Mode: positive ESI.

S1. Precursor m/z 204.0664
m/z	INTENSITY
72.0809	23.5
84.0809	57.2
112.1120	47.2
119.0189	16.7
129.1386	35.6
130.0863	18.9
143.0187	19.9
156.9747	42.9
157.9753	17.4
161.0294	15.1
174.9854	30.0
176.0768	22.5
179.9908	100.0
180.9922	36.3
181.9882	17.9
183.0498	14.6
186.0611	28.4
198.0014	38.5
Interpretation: Fragments with one fitting formula: 130.0863 C6H12NO2+. RT = 14 s

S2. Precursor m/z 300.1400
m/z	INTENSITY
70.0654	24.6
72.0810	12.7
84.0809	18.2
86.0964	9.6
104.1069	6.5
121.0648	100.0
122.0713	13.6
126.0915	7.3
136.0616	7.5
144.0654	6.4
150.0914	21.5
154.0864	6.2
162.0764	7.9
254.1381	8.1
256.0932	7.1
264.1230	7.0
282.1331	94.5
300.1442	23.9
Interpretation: Fragments with one fitting formula: 162.0764 C6H12NO4+, 150.0914 C9H12NO+, 144.0654 C6H10NO3+, 136.0616 C5H6N5+, 126.0915 C7H12NO+, 121.0648 C8H9O+, 104.1069 C5H14NO+, 86.0964 C5H12N+, 84.0809 C5H10N+, 72.0810 C4H10N+, 70.0654 C4H8N+. Often a marker: 84.0809 (lysine or pipecolate immonium), 70.0654 (proline immonium); isomers are possible. RT = 27 s

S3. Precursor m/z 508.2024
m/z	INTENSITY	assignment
70.0654	8.0	C4H8N+
84.0443	4.3	C4H6NO+
84.0810	10.5	C5H10N+
86.0600	4.9	C4H8NO+
86.0963	5.3	C5H12N+
120.0808	100.0	C8H10N+
121.0839	5.2
129.1019	6.8
131.0490	4.8	C9H7O+
166.0862	91.3	C9H12NO2+
Interpretation: Tentative composition C21H34NO13+. Another ion of the same compound would help confirm this. (p = 0.58). RT = 30 s

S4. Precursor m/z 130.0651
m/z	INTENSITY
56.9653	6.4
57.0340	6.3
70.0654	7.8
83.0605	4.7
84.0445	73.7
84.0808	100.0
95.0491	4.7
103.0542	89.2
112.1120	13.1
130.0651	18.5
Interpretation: Tentative composition C9H8N+. May be an in-source fragment. Much of the strong signal is not assigned to this ion. RT = 32 s

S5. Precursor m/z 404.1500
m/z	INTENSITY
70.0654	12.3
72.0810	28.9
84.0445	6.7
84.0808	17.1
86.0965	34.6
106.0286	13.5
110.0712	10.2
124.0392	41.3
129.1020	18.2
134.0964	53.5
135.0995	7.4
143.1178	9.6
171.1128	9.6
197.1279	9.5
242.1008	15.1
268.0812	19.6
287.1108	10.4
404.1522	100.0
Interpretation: Fragments with one fitting formula: 171.1128 C8H15N2O2+, 143.1178 C7H15N2O+, 134.0964 C9H12N+, 129.1020 C6H13N2O+, 124.0392 C6H6NO2+, 110.0712 C5H8N3+, 86.0965 C5H12N+, 84.0808 C5H10N+, 84.0445 C4H6NO+, 72.0810 C4H10N+, 70.0654 C4H8N+. Often a marker: 110.0712 (histidine immonium), 86.0965 (leucine or isoleucine immonium), 84.0808 (lysine or pipecolate immonium); isomers are possible. RT = 35 s

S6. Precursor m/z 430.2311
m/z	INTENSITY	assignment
70.0655	38.0	C4H8N+
72.0810	100.0	C4H10N+
84.0443	8.3	C4H6NO+
84.0808	7.8	C5H10N+
86.0965	19.9	C5H12N+
110.0711	6.7	C5H8N3+
116.0705	55.8	C5H10NO2+
129.1022	20.7	C6H13N2O+
166.0859	5.8	C9H12NO2+
183.1124	7.7	C9H15N2O2+
185.0927	5.8	C8H13N2O3+
187.1078	15.8	C8H15N2O3+
203.1021	50.1	C8H15N2O4+
228.1339	6.9	C10H18N3O3+
244.1299	6.2	C10H18N3O4+
287.1680	4.4
297.1558	6.9	C13H21N4O4+
315.1656	16.6	C13H23N4O5+
Interpretation: Tentative composition C18H32N5O7+. (p = 0.69). RT = 43 s

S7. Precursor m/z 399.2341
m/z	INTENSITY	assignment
70.0655	43.4	C4H8N+
72.0810	8.7	C4H10N+
84.0807	23.8	C5H10N+
86.0966	25.7	C5H12N+
110.0713	10.7	C5H8N3+
116.0704	23.2	C5H10NO2+
120.0809	10.1	C8H10N+
122.0601	27.2	C7H8NO+
148.1122	11.2	C10H14N+
158.0925	43.3	C6H12N3O2+
166.0866	8.6	C9H12NO2+
175.1188	25.4	C6H15N4O2+
197.1282	33.7	C10H17N2O2+
269.1281	8.6
315.1331	78.3
345.1433	10.9
363.1542	21.1
399.2353	100.0	C17H31N6O5+ (precursor)
Interpretation: Tentative composition C17H31N6O5+. A better scan would help confirm this. (p = 0.65). RT = 48 s

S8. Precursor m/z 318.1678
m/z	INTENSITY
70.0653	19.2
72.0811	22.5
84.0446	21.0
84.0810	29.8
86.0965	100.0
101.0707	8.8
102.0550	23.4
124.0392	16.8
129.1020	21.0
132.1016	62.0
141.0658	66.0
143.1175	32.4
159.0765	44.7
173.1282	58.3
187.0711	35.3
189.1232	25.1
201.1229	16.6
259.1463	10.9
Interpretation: Fragments with one fitting formula: 173.1282 C8H17N2O2+, 159.0765 C6H11N2O3+, 143.1175 C7H15N2O+, 141.0658 C6H9N2O2+, 132.1016 C6H14NO2+, 129.1020 C6H13N2O+, 124.0392 C6H6NO2+, 102.0550 C4H8NO2+, 101.0707 C4H9N2O+, 86.0965 C5H12N+, 84.0810 C5H10N+, 84.0446 C4H6NO+, 72.0811 C4H10N+, 70.0653 C4H8N+. Often a marker: 86.0965 (leucine or isoleucine immonium), 84.0810 (lysine or pipecolate immonium), 84.0446 (glutamate or glutamine fragment); isomers are possible. RT = 50 s

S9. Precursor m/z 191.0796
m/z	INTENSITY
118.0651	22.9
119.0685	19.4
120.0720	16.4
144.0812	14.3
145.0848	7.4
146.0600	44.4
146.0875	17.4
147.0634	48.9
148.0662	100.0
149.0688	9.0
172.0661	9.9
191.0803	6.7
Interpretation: Tentative composition C8H12N2NaO2+. Another ion of the same compound would help confirm this. Much of the strong signal is not assigned to this ion. RT = 55 s

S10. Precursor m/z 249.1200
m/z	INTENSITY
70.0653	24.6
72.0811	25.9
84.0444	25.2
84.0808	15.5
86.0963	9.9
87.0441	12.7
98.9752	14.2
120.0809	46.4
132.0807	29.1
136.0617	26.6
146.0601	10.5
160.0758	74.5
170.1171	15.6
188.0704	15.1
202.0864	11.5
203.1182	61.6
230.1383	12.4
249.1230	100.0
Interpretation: Fragments with one fitting formula: 136.0617 C5H6N5+, 120.0809 C8H10N+, 87.0441 C4H7O2+, 86.0963 C5H12N+, 84.0808 C5H10N+, 84.0444 C4H6NO+, 72.0811 C4H10N+, 70.0653 C4H8N+. Often a marker: 136.0617 (protonated adenine), 120.0809 (phenylalanine immonium), 84.0808 (lysine or pipecolate immonium); isomers are possible. RT = 56 s

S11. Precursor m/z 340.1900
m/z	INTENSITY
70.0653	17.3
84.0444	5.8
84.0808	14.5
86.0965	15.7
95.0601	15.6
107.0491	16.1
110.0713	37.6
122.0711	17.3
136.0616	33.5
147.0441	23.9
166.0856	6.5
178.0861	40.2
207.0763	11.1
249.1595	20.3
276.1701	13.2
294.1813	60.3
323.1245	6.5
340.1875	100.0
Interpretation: Fragments with one fitting formula: 136.0616 C5H6N5+, 122.0711 C6H8N3+, 110.0713 C5H8N3+, 107.0491 C7H7O+, 95.0601 C5H7N2+, 86.0965 C5H12N+, 84.0808 C5H10N+, 84.0444 C4H6NO+, 70.0653 C4H8N+. Often a marker: 136.0616 (protonated adenine), 110.0713 (histidine immonium), 86.0965 (leucine or isoleucine immonium); isomers are possible. RT = 58 s

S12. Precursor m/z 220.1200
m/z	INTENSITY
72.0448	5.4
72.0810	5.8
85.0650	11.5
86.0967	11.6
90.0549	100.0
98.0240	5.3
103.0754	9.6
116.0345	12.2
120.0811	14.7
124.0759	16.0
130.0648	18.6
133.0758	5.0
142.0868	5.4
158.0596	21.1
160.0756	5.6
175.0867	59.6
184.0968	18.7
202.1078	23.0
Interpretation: Tentative composition C10H14N5O+. The call may need more than this one scan. RT = 61 s

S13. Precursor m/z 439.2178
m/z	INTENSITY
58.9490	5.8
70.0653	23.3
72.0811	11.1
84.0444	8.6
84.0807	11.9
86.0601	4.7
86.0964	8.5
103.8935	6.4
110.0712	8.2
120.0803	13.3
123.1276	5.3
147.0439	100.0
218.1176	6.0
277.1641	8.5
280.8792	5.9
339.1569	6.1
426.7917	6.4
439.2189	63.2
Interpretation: Fragments with one fitting formula: 120.0803 C8H10N+, 110.0712 C5H8N3+, 86.0964 C5H12N+, 84.0807 C5H10N+, 84.0444 C4H6NO+, 72.0811 C4H10N+, 70.0653 C4H8N+. Often a marker: 70.0653 (proline immonium); isomers are possible. Tentative formulas, best first: C20H31N4O7+ (78% of fragment height). RT = 62 s

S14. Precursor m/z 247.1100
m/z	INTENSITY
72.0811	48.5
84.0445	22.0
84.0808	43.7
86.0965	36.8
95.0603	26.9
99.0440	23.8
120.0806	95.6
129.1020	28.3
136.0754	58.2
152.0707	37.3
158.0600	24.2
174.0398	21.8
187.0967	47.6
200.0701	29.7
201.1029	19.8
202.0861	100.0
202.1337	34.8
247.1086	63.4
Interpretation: Fragments with one fitting formula: 129.1020 C6H13N2O+, 99.0440 C5H7O2+, 95.0603 C5H7N2+, 86.0965 C5H12N+, 84.0808 C5H10N+, 84.0445 C4H6NO+, 72.0811 C4H10N+. Often a marker: 86.0965 (leucine or isoleucine immonium), 84.0808 (lysine or pipecolate immonium), 84.0445 (glutamate or glutamine fragment); isomers are possible. RT = 63 s

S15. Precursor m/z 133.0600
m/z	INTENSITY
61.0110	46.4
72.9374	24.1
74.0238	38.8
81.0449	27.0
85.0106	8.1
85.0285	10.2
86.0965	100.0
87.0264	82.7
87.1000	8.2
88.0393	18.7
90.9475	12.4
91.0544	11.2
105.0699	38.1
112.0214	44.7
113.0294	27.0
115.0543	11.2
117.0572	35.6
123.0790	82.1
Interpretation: Losses from the precursor: CH3NO to 88.0393. Fragments with one fitting formula: 88.0393 C3H6NO2+, 85.0285 C4H5O2+, 81.0449 C4H5N2+, 74.0238 C2H4NO2+. RT = 68 s

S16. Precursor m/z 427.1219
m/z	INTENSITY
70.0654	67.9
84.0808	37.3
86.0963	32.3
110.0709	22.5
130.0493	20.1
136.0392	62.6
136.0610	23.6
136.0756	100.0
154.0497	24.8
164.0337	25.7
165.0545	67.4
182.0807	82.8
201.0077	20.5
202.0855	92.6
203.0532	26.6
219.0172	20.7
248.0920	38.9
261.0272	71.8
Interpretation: Fragments with one fitting formula: 154.0497 C7H8NO3+, 136.0756 C8H10NO+, 130.0493 C5H8NO3+, 110.0709 C5H8N3+, 86.0963 C5H12N+, 84.0808 C5H10N+, 70.0654 C4H8N+. Often a marker: 136.0756 (tyrosine immonium), 110.0709 (histidine immonium), 86.0963 (leucine or isoleucine immonium); isomers are possible. RT = 74 s

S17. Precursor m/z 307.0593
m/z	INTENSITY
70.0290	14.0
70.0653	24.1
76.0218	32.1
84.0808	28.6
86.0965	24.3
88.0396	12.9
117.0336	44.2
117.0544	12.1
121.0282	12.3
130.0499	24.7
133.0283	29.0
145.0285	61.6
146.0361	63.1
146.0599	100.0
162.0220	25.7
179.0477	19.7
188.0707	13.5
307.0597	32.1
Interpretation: Tentative formulas, best first: C10H15N2O7S+ (92% of fragment height). If right, neutral C10H14N2O7S, [M+H]+. Assuming C10H15N2O7S+: peaks explained: 179.0477 C5H11N2O3S+, 162.0220 C5H8NO3S+, 146.0599 C9H8NO+, 145.0285 C9H5O2+, 133.0283 C8H5O2+, 130.0499 C5H8NO3+, 121.0282 C7H5O2+, 117.0544 C5H9O3+, 117.0336 C8H5O+, 88.0396 C3H6NO2+, 86.0965 C5H12N+, 84.0808 C5H10N+, 76.0218 C2H6NS+, 70.0653 C4H8N+, 70.0290 C3H4NO+. RT = 74 s

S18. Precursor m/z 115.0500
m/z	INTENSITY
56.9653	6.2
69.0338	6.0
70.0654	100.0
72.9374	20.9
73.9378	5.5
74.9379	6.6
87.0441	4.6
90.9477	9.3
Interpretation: Tentative composition C4H7N2O2+. The call may need more than this one scan. Much of the strong signal is not assigned to this ion. RT = 78 s

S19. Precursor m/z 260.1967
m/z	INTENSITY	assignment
70.0653	5.5	C4H8N+
84.0808	100.0	C5H10N+
85.0649	5.8	C5H9O+
86.0964	8.7	C5H12N+
129.1023	20.0	C6H13N2O+
130.0858	5.1	C6H12NO2+
132.0806	8.2	C9H10N+
146.0598	20.7
147.1129	11.6	C6H15N2O2+
188.0704	31.1
197.1282	11.0	C10H17N2O2+
243.1701	11.2	C12H23N2O3+
260.1969	19.1	C12H26N3O3+ (precursor)
Interpretation: [M+H]+ of C12H25N3O3; a weak lead is Lysyl-Isoleucine, CCC(C)C(NC(=O)C(N)CCCCN)C(=O)O or something close to it. (p = 0.55). RT = 79 s

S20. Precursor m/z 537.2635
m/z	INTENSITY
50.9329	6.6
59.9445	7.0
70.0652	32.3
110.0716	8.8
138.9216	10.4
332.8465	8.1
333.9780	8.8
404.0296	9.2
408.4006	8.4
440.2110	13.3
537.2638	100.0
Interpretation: Tentative composition C22H38N6NaO8+. Another ion of the same compound would help confirm this. RT = 79 s

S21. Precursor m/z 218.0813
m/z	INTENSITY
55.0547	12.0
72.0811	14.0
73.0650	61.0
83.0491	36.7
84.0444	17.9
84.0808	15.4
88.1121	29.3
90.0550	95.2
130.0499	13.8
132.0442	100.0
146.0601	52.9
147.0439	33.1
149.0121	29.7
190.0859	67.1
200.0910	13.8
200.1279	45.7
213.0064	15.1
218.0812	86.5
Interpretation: Losses from the precursor: CO to 190.0859. Tentative formulas, best first: C12H12NO3+ (77% of fragment height). Assuming C12H12NO3+: fragments: 190.0859 C11H12NO2+, 147.0439 C9H7O2+, 146.0601 C9H8NO+, 132.0442 C8H6NO+, 130.0499 C5H8NO3+, 84.0444 C4H6NO+, 83.0491 C5H7O+, 55.0547 C4H7+. RT = 81 s

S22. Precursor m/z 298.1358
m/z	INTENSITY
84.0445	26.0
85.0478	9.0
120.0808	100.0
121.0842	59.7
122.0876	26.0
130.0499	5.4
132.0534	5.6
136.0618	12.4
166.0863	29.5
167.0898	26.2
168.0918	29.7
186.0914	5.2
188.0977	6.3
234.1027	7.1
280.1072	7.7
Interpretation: Fragments with one fitting formula: 130.0499 C5H8NO3+, 120.0808 C8H10N+, 84.0445 C4H6NO+. Often a marker: 120.0808 (phenylalanine immonium), 84.0445 (glutamate or glutamine fragment); isomers are possible. RT = 90 s

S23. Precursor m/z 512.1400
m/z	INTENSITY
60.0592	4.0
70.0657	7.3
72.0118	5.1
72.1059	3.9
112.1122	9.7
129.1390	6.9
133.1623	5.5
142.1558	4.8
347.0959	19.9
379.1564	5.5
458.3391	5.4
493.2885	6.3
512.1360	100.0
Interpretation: Fragments with one fitting formula: 129.1390 C7H17N2+, 112.1122 C7H14N+, 70.0657 C4H8N+. Often a marker: 70.0657 (proline immonium); isomers are possible. RT = 94 s

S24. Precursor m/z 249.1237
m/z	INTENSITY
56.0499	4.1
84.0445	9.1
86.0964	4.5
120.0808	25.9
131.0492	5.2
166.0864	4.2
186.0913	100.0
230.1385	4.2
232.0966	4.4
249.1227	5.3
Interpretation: Losses from the precursor: C5H7NO3 to 120.0808. Tentative formulas, best first: C13H17N2O3+ (83% of fragment height). If right, neutral C13H16N2O3, [M+H]+. Assuming C13H17N2O3+: peaks explained: 232.0966 C13H14NO3+, 186.0913 C12H12NO+, 166.0864 C9H12NO2+, 131.0492 C9H7O+, 120.0808 C8H10N+, 86.0964 C5H12N+, 84.0445 C4H6NO+, 56.0499 C3H6N+. RT = 94 s

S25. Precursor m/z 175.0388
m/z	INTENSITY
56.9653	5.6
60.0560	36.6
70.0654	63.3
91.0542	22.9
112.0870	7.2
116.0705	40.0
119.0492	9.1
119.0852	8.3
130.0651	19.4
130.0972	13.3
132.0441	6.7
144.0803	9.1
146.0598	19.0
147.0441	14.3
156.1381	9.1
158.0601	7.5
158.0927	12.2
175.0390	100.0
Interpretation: Losses from the precursor: CO to 147.0441. Fragments with one fitting formula: 70.0654 C4H8N+. Often a marker: 70.0654 (proline immonium); isomers are possible. RT = 96 s

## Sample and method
Source given for the study: C57BL/6N
MS platform: Q Exactive
Preparation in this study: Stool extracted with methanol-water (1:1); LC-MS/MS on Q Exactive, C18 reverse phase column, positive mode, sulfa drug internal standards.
Time: surgery
Material: control food
Latitude and longitude as deposited: 42.06 N, 87.67 W
Method: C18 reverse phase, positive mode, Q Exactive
Extract: methanol-water (1:1)
Project: ONR Primary - Stool
Accession: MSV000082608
